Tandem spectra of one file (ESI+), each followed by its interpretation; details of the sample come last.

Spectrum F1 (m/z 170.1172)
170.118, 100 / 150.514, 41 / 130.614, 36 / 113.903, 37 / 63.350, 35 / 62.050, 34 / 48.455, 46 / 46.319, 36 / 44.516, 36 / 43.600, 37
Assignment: Composition C9H16NO2+; not identified further. A better scan would help confirm this. Some main peaks are unassigned, so the spectrum may be mixed. Elutes at 376 s. Collision energy 50.

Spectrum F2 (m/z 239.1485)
207.138, 15 / 175.109, 13 / 133.085, 14 = C6H13O3+ / 89.060, 100 = C4H9O2+ / 51.069, 14
Assignment: [M+H]+ of C10H22O6; best candidate, uncertain: pentaethylene glycol, OCCOCCOCCOCCOCCO. Elutes at 375 s. Collision energy 50.
Structure candidates for C10H22O6 [M+H]+, most likely first: pentaethylene glycol, OCCOCCOCCOCCOCCO, p=0.59; not listed, p=0.41

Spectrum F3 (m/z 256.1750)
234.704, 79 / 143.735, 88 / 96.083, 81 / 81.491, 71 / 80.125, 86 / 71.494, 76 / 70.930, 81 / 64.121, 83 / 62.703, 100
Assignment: Tentative composition C10H26NO6+. This ion alone may not settle the call. Some main peaks are unassigned, so the spectrum may be mixed. Elutes at 376 s. Collision energy 50.

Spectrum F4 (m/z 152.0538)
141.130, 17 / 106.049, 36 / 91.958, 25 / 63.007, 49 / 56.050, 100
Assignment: Losses from the precursor: CH2O2 to 106.049. No confident formula. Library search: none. Elutes at 376 s. Collision energy 50.

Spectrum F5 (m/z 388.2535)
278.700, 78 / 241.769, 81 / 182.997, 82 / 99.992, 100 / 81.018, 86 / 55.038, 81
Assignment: Tentative composition C16H38NO9+. A better scan would help confirm this. Some main peaks are unassigned, so the spectrum may be mixed. The spectrum may be mixed. Elutes at 375 s. Collision energy 50.

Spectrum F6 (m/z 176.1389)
144.102, 46 / 131.850, 4 / 118.086, 7 = C5H12NO2+ (loss of C2H6N2) / 117.055, 22 / 102.092, 4 / 100.112, 68 = C6H14N+ (loss of CH4N2O2) / 87.044, 7 = C4H7O2+ (loss of C3H11N3) / 85.028, 5 = C4H5O2+ (loss of C3H13N3) / 71.049, 5 = C4H7O+ / 60.081, 28 = C3H10N+ / 59.073, 11 / 58.065, 72 = C3H8N+ / 55.018, 17 = C3H3O+ / 45.033, 100 = C2H5O+ / 43.018, 5 = C2H3O+ / 42.060, 3
Assignment: Tentative composition C7H18N3O2+. A better scan would help confirm this. The spectrum may be mixed. Elutes at 376 s. Collision energy 50.

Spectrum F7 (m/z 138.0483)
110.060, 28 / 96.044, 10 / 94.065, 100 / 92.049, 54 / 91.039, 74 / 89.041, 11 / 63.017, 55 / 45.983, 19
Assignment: Losses from the precursor: C2H5NO2 to 63.017. No confident formula. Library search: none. The spectrum may be mixed. Elutes at 375 s. Collision energy 50.

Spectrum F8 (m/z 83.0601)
83.060, 27 = C4H7N2+ precursor / 80.456, 3 / 64.525, 3 / 52.234, 3 / 42.034, 100 = C2H4N+ (loss of C2H3N)
Assignment: Composition C4H7N2+; not identified further. A better scan would help confirm this. Elutes at 377 s. Collision energy 50.

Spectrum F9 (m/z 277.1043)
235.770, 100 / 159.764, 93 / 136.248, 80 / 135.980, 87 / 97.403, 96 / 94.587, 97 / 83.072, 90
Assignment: Composition C10H22KO6+; not identified further. This ion alone may not settle the call. Some main peaks are unassigned, so the spectrum may be mixed. Elutes at 377 s. Collision energy 50.

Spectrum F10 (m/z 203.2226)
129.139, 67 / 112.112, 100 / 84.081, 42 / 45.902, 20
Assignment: Composition C10H27N4+; not identified further. Some main peaks are unassigned, so the spectrum may be mixed. Elutes at 377 s. Collision energy 50.

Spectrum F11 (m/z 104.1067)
104.107, 100 = C5H14NO+ precursor / 61.010, 79 / 60.081, 35 = C3H10N+ (loss of C2H4O) / 58.065, 24 = C3H8N+ (loss of C2H6O) / 56.049, 59 = C3H6N+ (loss of C2H8O)
Assignment: Composition C5H14NO+; not identified further. Likely class: Organonitrogen compounds. The spectrum may be mixed. Elutes at 376 s. Collision energy 50.

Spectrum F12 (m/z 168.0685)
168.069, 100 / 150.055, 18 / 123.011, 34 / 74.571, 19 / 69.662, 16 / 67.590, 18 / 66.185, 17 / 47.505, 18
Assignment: Composition C5H14NO3S+; not identified further. A better scan would help confirm this. Elutes at 377 s. Collision energy 50.

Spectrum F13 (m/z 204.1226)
138.359, 10 / 127.785, 10 / 85.028, 100 = C4H5O2+ / 83.502, 9 / 82.706, 8 / 61.220, 10 / 60.081, 15 = C3H10N+
Assignment: Composition C9H18NO4+; not identified further. Elutes at 377 s. Collision energy 50.

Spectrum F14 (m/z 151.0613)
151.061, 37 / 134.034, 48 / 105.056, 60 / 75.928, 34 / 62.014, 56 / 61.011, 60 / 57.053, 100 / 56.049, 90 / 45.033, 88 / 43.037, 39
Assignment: Composition C5H12NO2S+; not identified further. Likely class: Carboxylic acids and derivatives. The selected precursor is its M+1 isotope peak. The spectrum may be mixed. Elutes at 376 s. Collision energy 50.

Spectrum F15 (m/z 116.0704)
116.071, 32 = C5H10NO2+ precursor / 105.733, 8 / 72.081, 12 = C4H10N+ (loss of CO2) / 70.065, 100 = C4H8N+ pyrrolinium (proline/pyrrolidine immonium)
Assignment: Best structure, with high confidence: Proline, O=C(O)C1CCCN1 (C5H9NO2, [M+H]+). Likely class: Carboxylic acids and derivatives. Elutes at 376 s. Collision energy 50.
Structure candidates for C5H9NO2 [M+H]+, most likely first: Proline, O=C(O)C1CCCN1, p=0.96; not listed, p=0.04

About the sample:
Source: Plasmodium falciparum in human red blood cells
Instrument: Thermo Orbitrap Exploris 240
This injection: strain: PfD7-GFP; material: red blood cells; time: 12 h; health: infected; dose: 41 µM; chromatography: HILIC; Atlantis Premier BEH Z-HILIC (100 x 2.1mm, 1.7um)
Data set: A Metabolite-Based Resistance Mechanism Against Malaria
